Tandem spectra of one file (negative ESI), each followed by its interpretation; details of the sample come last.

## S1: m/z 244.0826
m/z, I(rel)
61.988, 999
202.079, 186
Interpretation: Ion formula C10H14NO6-; adduct and structure open.

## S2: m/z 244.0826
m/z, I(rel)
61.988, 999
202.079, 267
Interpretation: Ion formula C10H14NO6-; adduct and structure open.

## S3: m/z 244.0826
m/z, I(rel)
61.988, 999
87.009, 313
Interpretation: Ion formula C10H14NO6-; adduct and structure open.
Fragment ions: 87.009 C3H3O3-
